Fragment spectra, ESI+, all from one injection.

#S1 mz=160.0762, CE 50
- dominant (above 50% of base peak): 160.076 [precursor]
- major (15-50%): 132.081 [C9H10N+ (CO lost)]
- minor (4-15%): 130.065 [C9H8N+ (CH2O lost)] 118.065 [C8H8N+ (C2H2O lost)] 143.061
- trace (below 4%): 115.054 [C9H7+ (CH3NO lost)] 115.095 142.065 [C10H8N+ (H2O lost)] 73.084 72.081 60.044 [C2H6NO+ (C8H4 lost)] 114.128 87.100 117.058 131.073 86.097 97.084 87.055 105.070 [C8H9+ (C2HNO lost)] 44.050 [C2H6N+ (C8H4O lost)] 69.070 91.054 [C7H7+ (C3H3NO lost)] 131.068
Interpretation: Tentatively Indole-3-acetaldehyde, O=CCc1c[nH]c2ccccc12 (C10H9NO, [M+H]+). Estimated probability 0.54.
Ranked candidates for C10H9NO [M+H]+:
  Indole-3-acetaldehyde, O=CCc1c[nH]c2ccccc12: 54%
  none of these: 46%

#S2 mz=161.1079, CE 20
- dominant (above 50% of base peak): 161.108 [precursor]
- minor (4-15%): 144.081 [C10H10N+ (NH3 lost)] 116.071
- trace (below 4%): 44.050 [C2H6N+ (C8H7N lost)] 118.086 70.065 [C4H8N+ (C6H5N lost)] 72.081 [C4H10N+ (C6H3N lost)] 133.076 [C8H9N2+ (C2H4 lost)] 90.055 52.011 70.980 69.887
Interpretation: Likely formula C10H12N2 ([M+H]+, ion C10H13N2+). This scan alone may not settle the call. Estimated probability 0.75.
Ranked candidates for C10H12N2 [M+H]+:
  Tryptamine, NCCc1c[nH]c2ccccc12: 15%
  Anatabine, C1=CCC(c2cccnc2)NC1: 4%
  none of these: 81%

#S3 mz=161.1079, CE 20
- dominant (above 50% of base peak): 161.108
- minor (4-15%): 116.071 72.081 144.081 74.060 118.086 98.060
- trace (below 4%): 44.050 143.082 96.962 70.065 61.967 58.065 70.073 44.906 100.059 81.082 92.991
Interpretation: Likely formula C10H12N2 ([M+H]+, ion C10H13N2+).

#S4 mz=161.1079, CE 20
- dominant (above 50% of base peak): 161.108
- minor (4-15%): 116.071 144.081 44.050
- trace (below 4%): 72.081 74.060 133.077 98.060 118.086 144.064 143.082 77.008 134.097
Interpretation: Likely formula C10H12N2 ([M+H]+, ion C10H13N2+).

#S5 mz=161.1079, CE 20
- dominant (above 50% of base peak): 161.108 [precursor]
- minor (4-15%): 116.071 144.081 [C10H10N+ (NH3 lost)] 44.050 [C2H6N+ (C8H7N lost)]
- trace (below 4%): 133.076 [C8H9N2+ (C2H4 lost)] 118.086 138.098 84.081 [C5H10N+ (C5H3N lost)] 58.917 72.081 [C4H10N+ (C6H3N lost)] 41.978 54.079
Interpretation: Likely formula C10H12N2 ([M+H]+, ion C10H13N2+). This scan alone may not settle the call. Estimated probability 0.75.
Ranked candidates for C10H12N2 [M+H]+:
  Tryptamine, NCCc1c[nH]c2ccccc12: 15%
  Anatabine, C1=CCC(c2cccnc2)NC1: 4%
  none of these: 81%

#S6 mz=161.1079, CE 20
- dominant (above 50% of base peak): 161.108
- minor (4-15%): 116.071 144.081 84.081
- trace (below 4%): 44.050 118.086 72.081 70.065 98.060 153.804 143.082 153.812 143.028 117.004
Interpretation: Best ion formula, uncertain: C10H13N2+. This scan alone may not settle the call.

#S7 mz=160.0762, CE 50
- dominant (above 50% of base peak): 160.076 [precursor]
- major (15-50%): 143.061 132.081 [C9H10N+ (CO lost)]
- minor (4-15%): 118.065 [C8H8N+ (C2H2O lost)] 130.065 [C9H8N+ (CH2O lost)]
- trace (below 4%): 115.054 [C9H7+ (CH3NO lost)] 142.065 [C10H8N+ (H2O lost)] 114.128 105.070 [C8H9+ (C2HNO lost)] 117.058 131.073 131.068 91.055 [C7H7+ (C3H3NO lost)] 86.097
Interpretation: Likely formula C10H9NO ([M+H]+, ion C10H10NO+). Estimated probability 0.93.
Ranked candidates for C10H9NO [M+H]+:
  Indole-3-acetaldehyde, O=CCc1c[nH]c2ccccc12: 46%
  none of these: 54%

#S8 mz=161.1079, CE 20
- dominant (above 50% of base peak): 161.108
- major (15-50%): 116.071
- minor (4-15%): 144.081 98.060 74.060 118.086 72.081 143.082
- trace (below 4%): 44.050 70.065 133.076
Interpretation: Likely formula C10H12N2 ([M+H]+, ion C10H13N2+).

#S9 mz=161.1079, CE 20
- dominant (above 50% of base peak): 161.108 [precursor]
- minor (4-15%): 116.071 144.081 [C10H10N+ (NH3 lost)] 44.050 [C2H6N+ (C8H7N lost)]
- trace (below 4%): 134.097 [C9H12N+ (HCN lost)] 72.081 [C4H10N+ (C6H3N lost)] 153.818 143.082 153.890 84.081 [C5H10N+ (C5H3N lost)] 86.096 153.832 70.065 [C4H8N+ (C6H5N lost)] 117.889
Interpretation: Likely formula C10H12N2 ([M+H]+, ion C10H13N2+). Estimated probability 0.76.
Ranked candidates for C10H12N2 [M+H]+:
  6,12-diazatricyclo[7.2.1.02,7]dodeca-2(7),3,5-triene, c1cnc2c(c1)C1CCC(C2)N1: 10%
  Anatabine, C1=CCC(c2cccnc2)NC1: 5%
  none of these: 85%

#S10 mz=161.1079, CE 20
- dominant (above 50% of base peak): 161.108 [precursor]
- minor (4-15%): 116.071 144.081 [C10H10N+ (NH3 lost)]
- trace (below 4%): 44.050 [C2H6N+ (C8H7N lost)] 98.060 133.076 [C8H9N2+ (C2H4 lost)] 132.031 84.081 [C5H10N+ (C5H3N lost)] 45.947
Interpretation: Likely formula C10H12N2 ([M+H]+, ion C10H13N2+). Estimated probability 0.86.
Ranked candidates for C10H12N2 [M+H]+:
  Tryptamine, NCCc1c[nH]c2ccccc12: 21%
  NC1c2cnccc2CC12CC2: 13%
  6,12-diazatricyclo[7.2.1.02,7]dodeca-2(7),3,5-triene, c1cnc2c(c1)C1CCC(C2)N1: 11%
  Anatabine, C1=CCC(c2cccnc2)NC1: 5%
  4,12-diazatricyclo[7.2.1.02,7]dodeca-2(7),3,5-triene, c1cc2c(cn1)C1CCC(C2)N1: 4%
  none of these: 46%

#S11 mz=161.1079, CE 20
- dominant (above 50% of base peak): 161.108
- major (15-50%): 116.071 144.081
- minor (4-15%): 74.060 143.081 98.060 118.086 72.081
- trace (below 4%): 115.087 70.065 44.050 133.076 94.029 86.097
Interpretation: Likely formula C10H12N2 ([M+H]+, ion C10H13N2+).

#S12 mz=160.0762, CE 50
- dominant (above 50% of base peak): 160.076 [precursor]
- major (15-50%): 132.081 [C9H10N+ (CO lost)]
- minor (4-15%): 143.061 118.065 [C8H8N+ (C2H2O lost)] 130.065 [C9H8N+ (CH2O lost)]
- trace (below 4%): 114.128 115.054 [C9H7+ (CH3NO lost)] 117.058 [C8H7N+•] 131.073 142.066 [C10H8N+ (H2O lost)] 69.070 72.081 86.097 105.070 [C8H9+ (C2HNO lost)] 91.054 [C7H7+ (C3H3NO lost)] 44.050 [C2H6N+ (C8H4O lost)]
Interpretation: Tentatively Indole-3-acetaldehyde, O=CCc1c[nH]c2ccccc12 (C10H9NO, [M+H]+). Estimated probability 0.54.
Ranked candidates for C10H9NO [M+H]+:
  Indole-3-acetaldehyde, O=CCc1c[nH]c2ccccc12: 54%
  none of these: 46%

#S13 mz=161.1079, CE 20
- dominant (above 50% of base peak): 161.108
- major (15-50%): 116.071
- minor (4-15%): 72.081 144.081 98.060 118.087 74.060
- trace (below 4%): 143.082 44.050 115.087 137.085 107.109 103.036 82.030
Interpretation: Likely formula C10H12N2 ([M+H]+, ion C10H13N2+).

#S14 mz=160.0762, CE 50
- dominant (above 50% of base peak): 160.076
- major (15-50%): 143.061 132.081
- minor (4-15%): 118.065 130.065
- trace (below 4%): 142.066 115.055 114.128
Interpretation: Likely formula C10H9NO ([M+H]+, ion C10H10NO+).

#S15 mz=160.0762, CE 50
- dominant (above 50% of base peak): 160.076 [precursor]
- major (15-50%): 132.081 [C9H10N+ (CO lost)]
- minor (4-15%): 143.061 130.065 [C9H8N+ (CH2O lost)] 118.065 [C8H8N+ (C2H2O lost)]
- trace (below 4%): 114.128 115.054 [C9H7+ (CH3NO lost)] 142.065 [C10H8N+ (H2O lost)] 131.073 72.081 86.097 117.058 105.070 [C8H9+ (C2HNO lost)] 69.070 87.100 91.054 [C7H7+ (C3H3NO lost)] 114.091 115.095 131.068 128.062 60.045 [C2H6NO+ (C8H4 lost)]
Interpretation: Tentatively Indole-3-acetaldehyde, O=CCc1c[nH]c2ccccc12 (C10H9NO, [M+H]+). Estimated probability 0.53.
Ranked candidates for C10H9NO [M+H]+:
  Indole-3-acetaldehyde, O=CCc1c[nH]c2ccccc12: 53%
  none of these: 47%

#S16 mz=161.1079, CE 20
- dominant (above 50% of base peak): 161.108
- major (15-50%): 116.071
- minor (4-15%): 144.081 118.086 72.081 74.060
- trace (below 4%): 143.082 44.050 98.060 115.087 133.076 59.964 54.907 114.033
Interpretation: Likely formula C10H12N2 ([M+H]+, ion C10H13N2+).

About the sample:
Source: Bacteroides uniformis
Acquired on: Thermo Orbitrap Exploris 480
This injection: material: culture supernatant; medium: tryptic soy broth; strain: strain D6; condition: MECFS; chromatography: Reversed phase; CORTECS UPLC T3 (50 x 2.1mm, 1.6um)
Data set: Fast Targeted Metabolomics for Analyzing Metabolic Diversity of Bacterial Indole Derivatives - gut bacterial cultures
